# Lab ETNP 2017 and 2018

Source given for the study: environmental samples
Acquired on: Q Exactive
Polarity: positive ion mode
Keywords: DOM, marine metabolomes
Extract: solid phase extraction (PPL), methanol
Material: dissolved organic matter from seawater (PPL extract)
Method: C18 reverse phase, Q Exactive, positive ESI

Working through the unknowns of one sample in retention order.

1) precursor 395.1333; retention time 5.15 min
* 395.132 | 1.00 <C19H23O9+ (precursor)>
* 377.161 | 0.41
* 331.154 | 0.32
* 359.149 | 0.30
* 313.144 | 0.25
* 229.122 | 0.25 <C15H17O2+>
* 317.139 | 0.25 <C18H21O5+ (loss of CH2O4)>
* 215.107 | 0.24 <C14H15O2+>
* 377.122 | 0.23 <C19H21O8+ (loss of H2O)>
* 271.133 | 0.23 <C17H19O3+>
Identity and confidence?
C19H23O9+; most likely C19H22O9 as [M+H]+. No structure assigned. Confidence 0.92.

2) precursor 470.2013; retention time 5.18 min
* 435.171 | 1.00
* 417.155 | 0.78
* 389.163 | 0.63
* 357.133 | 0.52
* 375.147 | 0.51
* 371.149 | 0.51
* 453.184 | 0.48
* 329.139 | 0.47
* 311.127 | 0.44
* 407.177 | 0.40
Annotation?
Composition C22H32NO10+; not identified further. This scan alone may not settle the call.

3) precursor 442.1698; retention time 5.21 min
* 407.171 | 1.00
* 407.133 | 0.93 <C20H23O9+ (loss of H2O + NH3)>
* 389.163 | 0.90
* 361.128 | 0.70 <C19H21O7+ (loss of CH7NO3)>
* 379.136 | 0.61
* 361.166 | 0.58
* 329.139 | 0.55 <C19H21O5+>
* 343.154 | 0.51
* 315.123 | 0.49 <C18H19O5+>
* 287.128 | 0.47 <C17H19O4+>
Which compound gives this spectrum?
Composition C20H28NO10+; not identified further. Confidence 0.99.

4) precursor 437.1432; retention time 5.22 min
* 437.142 | 1.00 <C21H25O10+ (precursor)>
* 419.180 | 0.18
* 419.133 | 0.14 <C21H23O9+ (loss of H2O)>
* 373.169 | 0.14
* 359.149 | 0.13 <C20H23O6+ (loss of CH2O4)>
* 341.138 | 0.13 <C20H21O5+ (loss of CH4O5)>
* 295.133 | 0.12 <C19H19O3+>
* 355.155 | 0.12
* 313.143 | 0.12 <C19H21O4+>
* 299.128 | 0.12 <C18H19O4+>
Which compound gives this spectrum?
C21H25O10+; most likely C21H24O10 as [M+H]+. No structure assigned. This scan alone may not settle the call. Confidence 0.84.

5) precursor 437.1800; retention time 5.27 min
* 419.177 | 1.00
* 313.144 | 0.71 <C19H21O4+>
* 401.162 | 0.70
* 341.139 | 0.67 <C20H21O5+ (loss of C2H8O4)>
* 373.169 | 0.63
* 313.107 | 0.60
* 253.123 | 0.58 <C17H17O2+>
* 359.151 | 0.58
* 355.155 | 0.57 <C21H23O5+ (loss of CH6O4)>
* 327.123 | 0.55 <C19H19O5+>
What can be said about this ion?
C22H29O9+; most likely C22H28O9 as [M+H]+. No structure assigned. Confidence 0.86.

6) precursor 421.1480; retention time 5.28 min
* 421.147 | 1.00 <C19H26NaO9+ (precursor)>
* 403.130 | 0.15
* 403.185 | 0.14
* 329.139 | 0.10 <C19H21O5+ (loss of H5NaO4)>
* 375.142 | 0.10 <C18H24NaO7+ (loss of CH2O2)>
* 283.132 | 0.10 <C18H19O3+>
* 357.133 | 0.09
* 361.129 | 0.09 <C19H21O7+ (loss of H5NaO2)>
* 297.112 | 0.09 <C18H17O4+>
* 227.107 | 0.09 <C15H15O2+>
What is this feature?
Best ion formula, uncertain: C19H26NaO9+. This ion alone may not settle the call. Confidence 0.78.

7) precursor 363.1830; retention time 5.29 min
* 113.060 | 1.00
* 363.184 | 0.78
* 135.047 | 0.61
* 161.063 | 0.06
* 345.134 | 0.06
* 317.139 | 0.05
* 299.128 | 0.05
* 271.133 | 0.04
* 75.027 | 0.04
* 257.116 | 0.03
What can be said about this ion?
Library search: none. Formula candidates: C17H31O6S+ 0.10. Small ions: 113.060 C6H9O2+.

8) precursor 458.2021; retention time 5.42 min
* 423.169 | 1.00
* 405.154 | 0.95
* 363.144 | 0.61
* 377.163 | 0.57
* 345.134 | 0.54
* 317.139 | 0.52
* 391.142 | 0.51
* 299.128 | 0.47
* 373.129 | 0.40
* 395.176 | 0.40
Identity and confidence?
C21H32NO10+; most likely C21H28O10 as [M+NH4]+. No structure assigned.

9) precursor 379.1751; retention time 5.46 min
* 379.179 | 1.00 <C20H27O7+ (precursor)>
* 361.167 | 0.99
* 361.128 | 0.78
* 315.159 | 0.74 <C19H23O4+ (loss of CH2O2 + H2O)>
* 333.134 | 0.74 <C18H21O6+ (loss of C2H6O)>
* 287.129 | 0.69 <C17H19O4+ (loss of C3H8O3)>
* 315.123 | 0.68 <C18H19O5+ (loss of C2H8O2)>
* 343.155 | 0.66 <C20H23O5+ (loss of 2 H2O)>
* 227.107 | 0.65 <C15H15O2+>
* 273.113 | 0.56 <C16H17O4+>
Annotation?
C20H27O7+; most likely C20H26O7 as [M+H]+. No structure assigned. Confidence 0.92.

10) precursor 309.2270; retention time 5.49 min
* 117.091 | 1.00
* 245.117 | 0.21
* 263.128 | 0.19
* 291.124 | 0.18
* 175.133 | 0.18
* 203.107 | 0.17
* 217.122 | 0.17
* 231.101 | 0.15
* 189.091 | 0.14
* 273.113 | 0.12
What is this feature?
C15H33O6+; most likely C15H32O6 as [M+H]+. No structure assigned.

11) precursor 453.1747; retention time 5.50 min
* 435.168 | 1.00
* 357.133 | 0.98 <C20H21O6+ (loss of C2H8O4)>
* 329.139 | 0.83 <C19H21O5+>
* 371.149 | 0.80 <C21H23O6+ (loss of CH6O4)>
* 315.124 | 0.79 <C18H19O5+>
* 311.128 | 0.78 <C19H19O4+>
* 375.146 | 0.76
* 269.117 | 0.76 <C17H17O3+>
* 389.161 | 0.72
* 297.112 | 0.67
Annotation?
C22H29O10+; most likely C22H28O10 as [M+H]+. No structure assigned. This scan alone may not settle the call. Confidence 0.80.

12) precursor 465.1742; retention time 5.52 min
* 465.177 | 1.00 <C23H29O10+ (precursor)>
* 447.165 | 0.24 <C23H27O9+ (loss of H2O)>
* 433.156 | 0.17
* 387.142 | 0.15
* 267.137 | 0.14 <C18H19O2+>
* 299.128 | 0.14 <C18H19O4+>
* 281.118 | 0.13 <C18H17O3+>
* 401.160 | 0.12 <C22H25O7+ (loss of CH2O2 + H2O)>
* 295.133 | 0.12 <C19H19O3+>
* 237.128 | 0.12 <C17H17O+>
Best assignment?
Best ion formula, uncertain: C23H29O10+. This scan alone may not settle the call. Confidence 0.83.

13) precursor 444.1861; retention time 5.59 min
* 409.148 | 1.00
* 363.144 | 0.62 <C19H23O7+ (loss of CH7NO3)>
* 349.128 | 0.57 <C18H21O7+ (loss of C2H9NO3)>
* 381.154 | 0.57 <C19H25O8+ (loss of CH5NO2)>
* 303.123 | 0.55 <C17H19O5+>
* 377.123 | 0.55 <C19H21O8+ (loss of CH9NO2)>
* 391.134 | 0.52
* 331.117 | 0.50 <C18H19O6+>
* 317.139 | 0.40 <C18H21O5+>
* 243.102 | 0.37 <C15H15O3+>
Annotation?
Composition C20H30NO10+; not identified further. Confidence 1.00.

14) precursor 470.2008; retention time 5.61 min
* 435.167 | 1.00
* 396.178 | 0.72 <C20H28O8+•>
* 389.160 | 0.65 <C21H25O7+ (loss of CH7NO3)>
* 357.134 | 0.58 <C20H21O6+>
* 375.145 | 0.55 <C20H23O7+ (loss of C2H9NO3)>
* 417.154 | 0.54 <C22H25O8+ (loss of 2 H2O + NH3)>
* 329.138 | 0.53 <C19H21O5+>
* 407.174 | 0.51
* 453.180 | 0.51
* 421.155 | 0.47
What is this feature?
C22H32NO10+; most likely C22H28O10 as [M+NH4]+. No structure assigned. Confidence 0.94.

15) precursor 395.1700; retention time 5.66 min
* 395.171 | 1.00 <C20H27O8+ (precursor)>
* 377.161 | 0.86
* 331.155 | 0.78 <C19H23O5+ (loss of CH2O2 + H2O)>
* 359.149 | 0.61 <C20H23O6+ (loss of 2 H2O)>
* 299.128 | 0.60 <C18H19O4+ (loss of C2H8O4)>
* 271.133 | 0.56 <C17H19O3+>
* 317.139 | 0.54 <C18H21O5+ (loss of C2H6O3)>
* 313.143 | 0.52 <C19H21O4+ (loss of CH6O4)>
* 229.122 | 0.50 <C15H17O2+>
* 243.138 | 0.47 <C16H19O2+>
What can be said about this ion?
C20H27O8+; most likely C20H26O8 as [M+H]+. No structure assigned. Confidence 0.97.
